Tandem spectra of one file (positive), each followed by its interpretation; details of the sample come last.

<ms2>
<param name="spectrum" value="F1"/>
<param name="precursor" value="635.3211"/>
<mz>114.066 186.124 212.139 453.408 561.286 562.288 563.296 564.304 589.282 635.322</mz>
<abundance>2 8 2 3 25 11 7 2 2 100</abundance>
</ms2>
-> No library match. No confident formula. Small ions: 114.066 C4H8N3O+. It comes off at 19.4 min.

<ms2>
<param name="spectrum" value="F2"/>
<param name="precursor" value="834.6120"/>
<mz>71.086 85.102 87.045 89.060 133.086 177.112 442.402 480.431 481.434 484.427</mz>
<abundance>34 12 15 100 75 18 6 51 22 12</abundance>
<annotation>"C5H11+" "C6H13+" "C4H7O2+" "C4H9O2+" "C6H13O3+" "C8H17O4+" "" "" "" ""</annotation>
</ms2>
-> Tentatively CCCCCCCCCCCCCOCCOCCOCCOCCOCCOCCOCCOCCOCCOCCOCCOCCOCCOCCO or a related isomer (C41H84O15, [M+NH4]+). It comes off at 19.4 min.
Chance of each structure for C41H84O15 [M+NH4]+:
- CCCCCCCCCCCCCOCCOCCOCCOCCOCCOCCOCCOCCOCCOCCOCCOCCOCCOCCO: 41%
- CC(C)CCCCCCCCCCOCCOCCOCCOCCOCCOCCOCCOCCOCCOCCOCCOCCOCCOCCO: 13%
- none of these: 46%

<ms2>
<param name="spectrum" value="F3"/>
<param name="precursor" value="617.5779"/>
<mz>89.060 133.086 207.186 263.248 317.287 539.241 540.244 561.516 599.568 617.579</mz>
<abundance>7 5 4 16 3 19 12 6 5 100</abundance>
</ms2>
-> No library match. No confident formula. Losses from the precursor: H2O to 599.568. Small ions: 89.060 C4H9O2+. Possible markers: 89.060 (polyethylene glycol unit). It comes off at 19.5 min.

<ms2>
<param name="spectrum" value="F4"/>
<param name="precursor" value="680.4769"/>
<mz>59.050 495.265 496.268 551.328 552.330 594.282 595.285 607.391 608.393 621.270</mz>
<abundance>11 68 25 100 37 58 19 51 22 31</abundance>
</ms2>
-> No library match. No confident formula. Small ions: 59.050 C3H7O+. It comes off at 19.5 min.

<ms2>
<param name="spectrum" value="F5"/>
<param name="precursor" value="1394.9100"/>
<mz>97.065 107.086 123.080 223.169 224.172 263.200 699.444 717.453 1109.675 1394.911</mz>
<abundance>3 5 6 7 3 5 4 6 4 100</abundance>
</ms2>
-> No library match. No confident formula. Small ions: 107.086 C8H11+, 97.065 C6H9O+. It comes off at 19.6 min.

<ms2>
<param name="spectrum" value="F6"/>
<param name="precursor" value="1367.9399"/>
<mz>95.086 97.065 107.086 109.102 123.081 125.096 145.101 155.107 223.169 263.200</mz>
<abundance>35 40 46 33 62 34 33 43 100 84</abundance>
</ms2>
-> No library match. No confident formula. Small ions: 109.102 C8H13+, 107.086 C8H11+, 97.065 C6H9O+, 95.086 C7H11+. It comes off at 19.7 min.

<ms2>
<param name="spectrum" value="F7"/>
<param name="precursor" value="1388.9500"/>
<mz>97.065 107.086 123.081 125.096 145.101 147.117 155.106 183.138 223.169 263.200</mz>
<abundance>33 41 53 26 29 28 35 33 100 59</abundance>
<annotation>"C6H9O+" "C8H11+" "C8H11O+" "C8H13O+" "C11H13+" "C11H15+" "C9H15O2+" "C11H19O2+" "" ""</annotation>
</ms2>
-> Tentative composition C78H134NO19+. This ion alone may not settle the call. It comes off at 19.7 min.

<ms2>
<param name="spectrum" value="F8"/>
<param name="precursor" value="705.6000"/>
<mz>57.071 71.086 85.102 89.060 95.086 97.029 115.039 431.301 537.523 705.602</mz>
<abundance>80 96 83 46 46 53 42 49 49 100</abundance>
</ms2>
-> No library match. No confident formula. Small ions: 115.039 C5H7O3+, 97.029 C5H5O2+, 95.086 C7H11+, 89.060 C4H9O2+, 85.102 C6H13+, 71.086 C5H11+, 57.071 C4H9+. Possible markers: 89.060 (polyethylene glycol unit). It comes off at 19.7 min.

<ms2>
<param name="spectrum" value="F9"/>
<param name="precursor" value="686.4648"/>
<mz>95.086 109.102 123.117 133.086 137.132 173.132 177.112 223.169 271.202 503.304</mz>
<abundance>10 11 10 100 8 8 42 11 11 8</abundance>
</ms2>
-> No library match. No confident formula. Small ions: 173.132 C13H17+, 123.117 C9H15+, 109.102 C8H13+, 95.086 C7H11+. It comes off at 19.7 min.

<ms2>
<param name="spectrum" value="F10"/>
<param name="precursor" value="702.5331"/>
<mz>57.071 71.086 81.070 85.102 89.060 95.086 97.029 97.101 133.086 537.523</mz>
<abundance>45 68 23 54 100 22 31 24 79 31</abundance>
<annotation>"C4H9+" "C5H11+" "C6H9+" "C6H13+" "C4H9O2+" "C7H11+" "C5H5O2+" "C7H13+" "C6H13O3+" ""</annotation>
</ms2>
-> Likely formula C35H72O12 ([M+NH4]+, ion C35H76NO12+). This scan alone may not settle the call. It comes off at 19.8 min.
Chance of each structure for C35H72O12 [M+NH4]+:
- CCCCCCCCCCCCCOCCOCCOCCOCCOCCOCCOCCOCCOCCOCCOCCO: 23%
- CC(C)CCCCCCCCCCOCCOCCOCCOCCOCCOCCOCCOCCOCCOCCOCCO: 6%
- none of these: 71%

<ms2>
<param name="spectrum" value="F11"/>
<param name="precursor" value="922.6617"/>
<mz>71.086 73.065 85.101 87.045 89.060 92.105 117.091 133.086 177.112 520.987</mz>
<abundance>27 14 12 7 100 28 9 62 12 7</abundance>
<annotation>"C5H11+" "C4H9O+" "C6H13+" "C4H7O2+" "C4H9O2+" "" "C6H13O2+" "C6H13O3+" "C8H17O4+" ""</annotation>
</ms2>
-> Likely formula C45H92O17 ([M+NH4]+, ion C45H96NO17+). It comes off at 19.8 min.
Chance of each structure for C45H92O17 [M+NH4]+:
- CCCCCCCCCCCCCOCCOCCOCCOCCOCCOCCOCCOCCOCCOCCOCCOCCOCCOCCOCCOCCO: 41%
- CC(C)CCCCCCCCCCOCCOCCOCCOCCOCCOCCOCCOCCOCCOCCOCCOCCOCCOCCOCCOCCO: 3%
- none of these: 56%

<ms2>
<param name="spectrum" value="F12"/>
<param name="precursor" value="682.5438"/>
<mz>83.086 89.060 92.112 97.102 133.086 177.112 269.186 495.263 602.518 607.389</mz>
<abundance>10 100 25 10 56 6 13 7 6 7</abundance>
<annotation>"C6H11+" "" "" "C7H13+" "" "" "" "" "" ""</annotation>
</ms2>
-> Tentatively CCCCCCCCC=CCCCCCCCCOCCOCCOCCOCCOCCOCCOCCOCCOCCO or a related isomer (C36H72O10, [M+NH4]+). It comes off at 20.2 min.
Chance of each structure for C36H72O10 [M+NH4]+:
- CCCCCCCCC=CCCCCCCCCOCCOCCOCCOCCOCCOCCOCCOCCOCCO: 54%
- none of these: 46%

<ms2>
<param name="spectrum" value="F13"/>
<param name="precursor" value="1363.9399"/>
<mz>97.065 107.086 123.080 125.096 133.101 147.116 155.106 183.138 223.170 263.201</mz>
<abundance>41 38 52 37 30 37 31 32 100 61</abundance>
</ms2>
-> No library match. No confident formula. Small ions: 107.086 C8H11+, 97.065 C6H9O+. It comes off at 20.3 min.

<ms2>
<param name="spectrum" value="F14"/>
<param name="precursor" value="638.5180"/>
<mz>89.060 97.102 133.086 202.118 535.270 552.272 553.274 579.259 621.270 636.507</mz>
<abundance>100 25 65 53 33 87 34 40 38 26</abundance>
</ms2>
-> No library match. No confident formula. Small ions: 97.102 C7H13+, 89.060 C4H9O2+. Possible markers: 89.060 (polyethylene glycol unit). It comes off at 20.3 min.

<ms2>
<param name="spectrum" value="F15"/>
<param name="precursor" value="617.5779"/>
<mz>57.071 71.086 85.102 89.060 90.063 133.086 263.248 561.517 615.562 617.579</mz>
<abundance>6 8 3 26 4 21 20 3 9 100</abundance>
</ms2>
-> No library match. No confident formula. Losses from the precursor: C4H8 to 561.517. Small ions: 89.060 C4H9O2+, 85.102 C6H13+, 71.086 C5H11+, 57.071 C4H9+. Possible markers: 89.060 (polyethylene glycol unit). It comes off at 20.3 min.

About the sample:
Organism or sample type: Theonella swinhoei
Mass spectrometer: Q Exactive
Preparation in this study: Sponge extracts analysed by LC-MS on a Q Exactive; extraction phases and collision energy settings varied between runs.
Material: sponge tissue
Study: Theonella swinhoei (white chemotype)
